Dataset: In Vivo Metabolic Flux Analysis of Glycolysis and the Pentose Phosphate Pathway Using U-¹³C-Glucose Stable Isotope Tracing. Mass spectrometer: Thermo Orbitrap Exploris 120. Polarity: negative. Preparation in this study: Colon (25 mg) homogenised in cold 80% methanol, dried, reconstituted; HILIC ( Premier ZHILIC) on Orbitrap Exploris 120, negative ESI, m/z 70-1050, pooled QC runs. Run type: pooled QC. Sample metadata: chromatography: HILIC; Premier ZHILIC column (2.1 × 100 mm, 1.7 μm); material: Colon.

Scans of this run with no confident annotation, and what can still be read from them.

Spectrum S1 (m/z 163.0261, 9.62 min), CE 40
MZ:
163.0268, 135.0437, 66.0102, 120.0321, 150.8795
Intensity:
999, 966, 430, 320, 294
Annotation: Best ion formula, uncertain: C6H3N4O2-. Much of the strong signal is not assigned to this ion. The spectrum may be mixed.

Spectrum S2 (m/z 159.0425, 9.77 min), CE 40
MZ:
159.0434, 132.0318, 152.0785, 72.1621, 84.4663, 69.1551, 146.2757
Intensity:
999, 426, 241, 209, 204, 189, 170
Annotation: Composition C6H3N6-; not identified further. A better scan would help confirm this.

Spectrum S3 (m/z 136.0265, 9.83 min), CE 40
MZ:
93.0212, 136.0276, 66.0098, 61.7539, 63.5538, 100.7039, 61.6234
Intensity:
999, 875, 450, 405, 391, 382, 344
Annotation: Likely formula C4H3N5O ([M-H]-, ion C4H2N5O-).

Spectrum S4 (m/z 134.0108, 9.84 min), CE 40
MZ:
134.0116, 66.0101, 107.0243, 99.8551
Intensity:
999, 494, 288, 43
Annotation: Best ion formula, uncertain: C4N5O-. Confidence 0.70. The spectrum may be mixed.

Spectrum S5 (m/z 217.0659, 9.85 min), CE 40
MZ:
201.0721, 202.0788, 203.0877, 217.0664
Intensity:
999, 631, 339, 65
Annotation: Composition C16H9O-; not identified further. A better scan would help confirm this.

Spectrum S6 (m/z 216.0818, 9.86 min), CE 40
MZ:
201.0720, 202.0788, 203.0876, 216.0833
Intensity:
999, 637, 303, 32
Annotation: Likely formula C16H11N ([M-H]-, ion C16H10N-).

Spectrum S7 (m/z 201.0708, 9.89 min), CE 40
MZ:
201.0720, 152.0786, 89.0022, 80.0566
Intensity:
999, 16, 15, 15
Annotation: Best ion formula, uncertain: C16H9-. May be an in-source fragment.

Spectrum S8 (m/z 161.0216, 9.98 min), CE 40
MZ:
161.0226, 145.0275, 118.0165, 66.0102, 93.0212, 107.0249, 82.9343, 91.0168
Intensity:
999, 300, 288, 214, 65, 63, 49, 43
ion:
C5HN6O- precursor, -, -, -, -, -, -, C4HN3-•
Annotation: Likely formula C5H2N6O ([M-H]-, ion C5HN6O-). Confidence 0.76.

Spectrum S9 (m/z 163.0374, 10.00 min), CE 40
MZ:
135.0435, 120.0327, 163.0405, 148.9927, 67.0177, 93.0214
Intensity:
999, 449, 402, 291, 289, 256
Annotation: Best ion formula, uncertain: C5H3N6O-. This ion alone may not settle the call. Confidence 0.89.
